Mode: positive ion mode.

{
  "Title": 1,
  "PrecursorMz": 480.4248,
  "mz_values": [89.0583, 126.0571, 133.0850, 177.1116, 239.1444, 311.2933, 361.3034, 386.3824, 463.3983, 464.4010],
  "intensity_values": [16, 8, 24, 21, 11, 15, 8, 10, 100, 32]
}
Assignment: Ion formula probably C26H58NO6+. (p = 0.58). Retention time: 7.9 min.
Annotated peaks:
  463.3983 C26H55O6+ loss of NH3

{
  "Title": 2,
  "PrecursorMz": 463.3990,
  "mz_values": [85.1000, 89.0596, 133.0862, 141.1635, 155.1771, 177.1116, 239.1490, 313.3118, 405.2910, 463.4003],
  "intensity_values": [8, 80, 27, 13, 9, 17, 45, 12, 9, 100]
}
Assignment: Likely formula C26H54O6 ([M+H]+, ion C26H55O6+). This scan alone may not settle the call. (p = 0.82). Retention time: 7.9 min.
Possible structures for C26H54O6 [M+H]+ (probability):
  2-[2-[2-[2-(2-hexadecoxyethoxy)ethoxy]ethoxy]ethoxy]ethanol, CCCCCCCCCCCCCCCCOCCOCCOCCOCCOCCO, p=0.30
  CCCCCCCCCCOCCOCCOCCOCCOCCOCCCCCC, p=0.06
  CCCCCCCCCCCCOCCOCCOCCOCCOCCOCCCC, p=0.04
  CCCCCCCCOCCOCCOCCOCCOCCOCCCCCCCC, p=0.04
  CCCCCCCCC(CCCCCC)COCCOCCOCCOCCOCCO, p=0.04
  something else, p=0.52
Annotated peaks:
  85.1000 C6H13+
  141.1635 C10H21+
  239.1490 C10H23O6+
  463.4003 C26H55O6+ (precursor)

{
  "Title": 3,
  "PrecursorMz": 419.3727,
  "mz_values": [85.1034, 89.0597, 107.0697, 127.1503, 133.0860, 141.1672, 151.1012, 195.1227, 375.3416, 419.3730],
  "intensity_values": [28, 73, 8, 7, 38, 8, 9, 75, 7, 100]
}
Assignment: Likely formula C24H50O5 ([M+H]+, ion C24H51O5+). This scan alone may not settle the call. (p = 0.85). Retention time: 7.9 min.
Possible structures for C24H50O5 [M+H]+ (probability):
  2-[2-[2-(2-hexadecoxyethoxy)ethoxy]ethoxy]ethanol, CCCCCCCCCCCCCCCCOCCOCCOCCOCCO, p=0.31
  1-[2-[2-[2-(2-hexoxyethoxy)ethoxy]ethoxy]ethoxy]decane, CCCCCCCCCCOCCOCCOCCOCCOCCCCCC, p=0.03
  1-[2-[2-[2-(2-octoxyethoxy)ethoxy]ethoxy]ethoxy]octane, CCCCCCCCOCCOCCOCCOCCOCCCCCCCC, p=0.03
  something else, p=0.63
Annotated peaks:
  107.0697 C4H11O3+
  195.1227 C8H19O5+
  419.3730 C24H51O5+ (precursor)

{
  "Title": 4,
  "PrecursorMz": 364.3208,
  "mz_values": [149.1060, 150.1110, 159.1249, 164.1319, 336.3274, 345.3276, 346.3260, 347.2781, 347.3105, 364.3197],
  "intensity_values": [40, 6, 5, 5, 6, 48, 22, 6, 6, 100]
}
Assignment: Ion formula probably C23H42NO2+. Retention time: 8.0 min.

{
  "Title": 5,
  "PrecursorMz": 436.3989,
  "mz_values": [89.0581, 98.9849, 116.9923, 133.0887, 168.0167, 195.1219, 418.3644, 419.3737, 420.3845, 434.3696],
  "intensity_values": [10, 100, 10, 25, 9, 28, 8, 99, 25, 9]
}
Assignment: Likely formula C24H50O5 ([M+NH4]+, ion C24H54NO5+). Retention time: 8.0 min.

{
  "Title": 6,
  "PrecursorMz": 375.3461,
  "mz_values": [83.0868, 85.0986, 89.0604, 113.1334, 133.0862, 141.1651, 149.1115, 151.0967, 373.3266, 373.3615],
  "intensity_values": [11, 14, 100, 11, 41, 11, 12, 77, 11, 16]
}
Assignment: Likely formula C22H46O4 ([M+H]+, ion C22H47O4+). Class: Organooxygen compounds. (p = 0.89). Retention time: 8.0 min.
Possible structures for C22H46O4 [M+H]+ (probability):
  2-[2-(2-hexadecoxyethoxy)ethoxy]ethanol, CCCCCCCCCCCCCCCCOCCOCCOCCO, p=0.38
  something else, p=0.62
Annotated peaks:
  151.0967 C6H15O4+

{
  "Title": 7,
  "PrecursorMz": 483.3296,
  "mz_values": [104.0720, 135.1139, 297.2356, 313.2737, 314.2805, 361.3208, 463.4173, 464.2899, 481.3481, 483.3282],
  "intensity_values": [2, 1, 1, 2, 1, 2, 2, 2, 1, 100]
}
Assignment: Ion formula probably C25H48NaO7+. This ion alone may not settle the call. Retention time: 8.0 min.

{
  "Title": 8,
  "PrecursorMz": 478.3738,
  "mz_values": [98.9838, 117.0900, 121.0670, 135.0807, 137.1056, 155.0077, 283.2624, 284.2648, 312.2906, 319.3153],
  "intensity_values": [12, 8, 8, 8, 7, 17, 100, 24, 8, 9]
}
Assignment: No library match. Tentative formulas, best first: C25H52NO7+ 0.16. Small ions: 135.0807 C9H11O+. Retention time: 8.0 min.

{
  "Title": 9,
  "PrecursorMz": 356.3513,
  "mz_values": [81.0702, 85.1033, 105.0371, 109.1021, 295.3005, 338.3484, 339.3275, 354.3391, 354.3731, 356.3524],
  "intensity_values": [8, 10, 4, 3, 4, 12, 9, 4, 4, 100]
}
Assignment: Ion formula probably C22H46NO2+. Retention time: 8.0 min.

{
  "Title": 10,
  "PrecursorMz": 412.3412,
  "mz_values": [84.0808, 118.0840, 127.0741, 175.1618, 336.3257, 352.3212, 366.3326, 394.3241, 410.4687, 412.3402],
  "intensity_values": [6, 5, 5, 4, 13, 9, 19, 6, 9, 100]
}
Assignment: Ion formula probably C24H46NO4+. Retention time: 8.0 min.

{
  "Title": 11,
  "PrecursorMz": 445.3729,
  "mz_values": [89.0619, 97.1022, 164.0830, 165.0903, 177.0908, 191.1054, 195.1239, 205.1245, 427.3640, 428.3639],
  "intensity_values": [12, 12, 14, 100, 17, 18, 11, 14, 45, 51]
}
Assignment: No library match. No confident formula. Retention time: 8.1 min.

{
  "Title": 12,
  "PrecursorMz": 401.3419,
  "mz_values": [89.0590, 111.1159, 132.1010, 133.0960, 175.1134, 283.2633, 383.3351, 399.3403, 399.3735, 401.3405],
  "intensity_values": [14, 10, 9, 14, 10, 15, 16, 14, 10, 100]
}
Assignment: Likely formula C27H44O2 ([M+H]+, ion C27H45O2+). Retention time: 8.1 min.

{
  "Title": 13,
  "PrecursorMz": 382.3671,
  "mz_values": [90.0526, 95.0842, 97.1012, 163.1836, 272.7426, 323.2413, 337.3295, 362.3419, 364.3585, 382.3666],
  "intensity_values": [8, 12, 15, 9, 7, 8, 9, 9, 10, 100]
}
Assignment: The ion is C24H48NO2+. Retention time: 8.1 min.

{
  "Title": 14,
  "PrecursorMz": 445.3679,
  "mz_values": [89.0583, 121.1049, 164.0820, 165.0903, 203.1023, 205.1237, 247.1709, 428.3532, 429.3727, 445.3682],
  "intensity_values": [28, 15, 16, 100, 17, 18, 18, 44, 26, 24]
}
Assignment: Ion formula probably C29H49O3+. Retention time: 8.1 min.

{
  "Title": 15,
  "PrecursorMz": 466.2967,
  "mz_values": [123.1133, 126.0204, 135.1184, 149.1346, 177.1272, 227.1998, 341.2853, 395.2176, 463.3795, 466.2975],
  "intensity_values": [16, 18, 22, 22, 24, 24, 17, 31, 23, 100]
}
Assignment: Ion formula probably C26H44NO4S+. Retention time: 8.1 min.

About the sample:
Organism: Homo sapiens
Mass spectrometer: maXis
Preparation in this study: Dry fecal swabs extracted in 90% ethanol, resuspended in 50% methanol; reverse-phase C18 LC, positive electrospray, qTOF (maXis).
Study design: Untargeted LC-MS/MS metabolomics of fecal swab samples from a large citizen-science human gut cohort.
Clinical group: unhealthy (not otherwise specified)
Extract: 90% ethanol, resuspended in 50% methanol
Material: feces
Data set: AmericanGut3K dataset
Tags: Fecal
